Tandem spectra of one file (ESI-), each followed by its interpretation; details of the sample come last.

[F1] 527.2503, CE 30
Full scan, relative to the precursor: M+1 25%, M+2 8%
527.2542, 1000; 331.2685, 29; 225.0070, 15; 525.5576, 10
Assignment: A weak lead: SQMG 14:0, C23H44O11S, [M-H]-. A better scan would help confirm this. (p = 0.56). RT = 2.4 min.
Annotated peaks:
m/z 527.2542 C23H43O11S- precursor
m/z 331.2685 C19H39O2S-
m/z 225.0070 C6H9O7S-

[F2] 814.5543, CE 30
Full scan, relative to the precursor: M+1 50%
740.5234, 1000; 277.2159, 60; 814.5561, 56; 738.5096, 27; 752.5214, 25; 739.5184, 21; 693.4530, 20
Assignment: C44H81NO10P-; most likely C42H78NO8P as [M+CH3COO]-. No structure assigned. Class: Glycerophospholipids. (p = 0.76). RT = 2.4 min.
Annotated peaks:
m/z 277.2159 C18H29O2-

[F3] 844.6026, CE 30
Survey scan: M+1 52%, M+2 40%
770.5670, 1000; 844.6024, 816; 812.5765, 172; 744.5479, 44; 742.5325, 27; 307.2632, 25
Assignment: C46H87NO10P-; most likely C44H84NO8P as [M+CH3COO]-. No structure assigned. Class: Glycerophospholipids. (p = 0.87). RT = 2.4 min.
Annotated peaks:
m/z 844.6024 C46H87NO10P- precursor
m/z 812.5765 C45H83NO9P-
m/z 770.5670 C43H81NO8P-

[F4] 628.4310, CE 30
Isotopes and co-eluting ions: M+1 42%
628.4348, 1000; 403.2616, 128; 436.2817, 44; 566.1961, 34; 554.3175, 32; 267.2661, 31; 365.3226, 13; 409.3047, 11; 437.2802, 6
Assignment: Tentative formulas, best first: C34H63NO7P-, score 0.51. The first would be C34H64NO7P as [M-H]-. Under C34H63NO7P-: assigned ions: 437.2802 C25H42O4P-, 436.2817 C21H43NO6P-, 403.2616 C21H40O5P-, 267.2661 C18H35O-. RT = 2.4 min

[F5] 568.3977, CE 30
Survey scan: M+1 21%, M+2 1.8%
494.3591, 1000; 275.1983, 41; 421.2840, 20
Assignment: C28H59NO8P-; most likely C26H56NO6P as [M+CH3COO]-. No structure assigned. Class: Glycerophospholipids. A better scan would help confirm this. (p = 0.76). RT = 2.4 min.
Annotated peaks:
m/z 494.3591 C25H53NO6P-
m/z 275.1983 C18H27O2-

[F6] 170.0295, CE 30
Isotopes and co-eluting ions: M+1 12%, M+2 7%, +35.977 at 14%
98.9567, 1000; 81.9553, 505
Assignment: The ion is C4H10NO4S-. The selected precursor is its M+2 isotope peak. RT = 2.4 min

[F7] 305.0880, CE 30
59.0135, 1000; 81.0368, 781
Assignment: Best ion formula, uncertain: C12H17O9-. A better scan would help confirm this. (p = 0.81). RT = 2.4 min.
Annotated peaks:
m/z 59.0135 C2H3O2-

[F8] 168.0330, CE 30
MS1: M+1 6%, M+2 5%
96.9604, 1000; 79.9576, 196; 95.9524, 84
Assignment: C4H10NO4S-; most likely C4H11NO4S as [M-H]-. No structure assigned. Class: Organic sulfuric acids and derivatives. (p = 1.00). RT = 2.4 min.
Structure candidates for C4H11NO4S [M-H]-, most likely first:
[2-(dimethylamino)ethoxy]sulfonic acid, CN(C)CCOS(=O)(=O)O (18%)
2-(ethylamino)ethyl hydrogen sulfate, CCNCCOS(=O)(=O)O (7%)
(2-amino-2-methylpropyl) hydrogen sulfate, CC(C)(N)COS(=O)(=O)O (3%)
other (72%)
Annotated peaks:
m/z 96.9604 HO4S-

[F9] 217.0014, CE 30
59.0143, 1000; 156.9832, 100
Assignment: Tentative formulas, best first: C4H11O6P2-, score 0.17. Small ions: 59.0143 C2H3O2-. RT = 2.4 min

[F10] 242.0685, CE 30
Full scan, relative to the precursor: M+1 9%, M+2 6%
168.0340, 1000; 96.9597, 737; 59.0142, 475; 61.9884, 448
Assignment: Tentative formulas, best first: C7H16NO6S-, score 0.72. Under C7H16NO6S-: assigned ions: 168.0340 C4H10NO4S-, 96.9597 HO4S-, 59.0142 C2H3O2-. RT = 2.4 min

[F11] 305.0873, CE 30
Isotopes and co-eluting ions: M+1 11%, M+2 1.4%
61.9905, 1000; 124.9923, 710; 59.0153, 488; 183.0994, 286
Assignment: Best ion formula, uncertain: C12H17O9-. A better scan would help confirm this. Much of the strong signal is not assigned to this ion. RT = 2.4 min

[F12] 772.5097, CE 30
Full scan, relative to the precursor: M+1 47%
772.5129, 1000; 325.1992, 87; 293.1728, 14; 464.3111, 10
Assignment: [M-H]- of C41H76NO10P; a weak lead is CCCCCCCCCCCCCCCCC=COCC(COP(=O)(O)OCCN)OC(=O)CC=CCC1C(O)CC(O)C1C=CC(O)CCCCC or something close to it. Class: Glycerophospholipids. (p = 0.51). RT = 2.4 min.
Structure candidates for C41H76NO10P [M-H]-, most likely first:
CCCCCCCCCCCCCCCCC=COCC(COP(=O)(O)OCCN)OC(=O)CC=CCC1C(O)CC(O)C1C=CC(O)CCCCC (39%)
CCCCCCCCCCCCCCCCC=COC(COC(=O)CC=CCC1C(O)CC(O)C1C=CC(O)CCCCC)COP(=O)(O)OCCN (27%)
other (34%)
Annotated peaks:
m/z 772.5129 C41H75NO10P- precursor
m/z 464.3111 C23H47NO6P-
m/z 293.1728 C17H25O4-

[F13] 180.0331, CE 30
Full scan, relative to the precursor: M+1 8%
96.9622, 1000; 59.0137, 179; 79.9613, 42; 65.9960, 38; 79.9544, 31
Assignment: Best ion formula, uncertain: C5H10NO4S-. A better scan would help confirm this. Much of the strong signal is not assigned to this ion. RT = 2.4 min

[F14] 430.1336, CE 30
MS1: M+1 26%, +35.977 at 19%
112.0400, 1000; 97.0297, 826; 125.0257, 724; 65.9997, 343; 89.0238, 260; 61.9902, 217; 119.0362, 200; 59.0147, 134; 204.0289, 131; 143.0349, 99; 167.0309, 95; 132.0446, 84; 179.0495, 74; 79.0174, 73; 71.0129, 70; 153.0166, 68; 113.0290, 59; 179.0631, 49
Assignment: Small ions: 89.0238 C3H5O3-, 71.0129 C3H3O2-, 59.0147 C2H3O2-. RT = 2.4 min

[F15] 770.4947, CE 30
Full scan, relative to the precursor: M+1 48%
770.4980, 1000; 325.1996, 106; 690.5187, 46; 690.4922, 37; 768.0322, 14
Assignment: Best ion formula, uncertain: C41H73NO10P-. A better scan would help confirm this. (p = 0.78). RT = 2.4 min.
Structure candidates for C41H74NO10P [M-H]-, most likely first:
CCCCCCCCC=CCCCCCCC=COC(COC(=O)CC=CCC1C(O)CC(O)C1C=CC(O)CCCCC)COP(=O)(O)OCCN (12%)
CCCCCCC=CCCCCCCCCC=COC(COC(=O)CC=CCC1C(O)CC(O)C1C=CC(O)CCCCC)COP(=O)(O)OCCN (10%)
CCCCCCC=CCCCCCCCCC=COCC(COP(=O)(O)OCCN)OC(=O)CC=CCC1C(O)CC(O)C1C=CC(O)CCCCC (5%)
CCCCCCCCC=CCCCCCCC=COCC(COP(=O)(O)OCCN)OC(=O)CC=CCC1C(O)CC(O)C1C=CC(O)CCCCC (4%)
other (69%)
Annotated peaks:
m/z 770.4980 C41H73NO10P- precursor
m/z 325.1996 C18H29O5-

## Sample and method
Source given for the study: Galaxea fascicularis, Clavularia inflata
Acquired on: ABI Sciex 6600 TripleTOF
Method: HILIC, negative mode
Material: whole coral holobiont
Time: 72 h
Treatment: heat stress (33 °C)
Run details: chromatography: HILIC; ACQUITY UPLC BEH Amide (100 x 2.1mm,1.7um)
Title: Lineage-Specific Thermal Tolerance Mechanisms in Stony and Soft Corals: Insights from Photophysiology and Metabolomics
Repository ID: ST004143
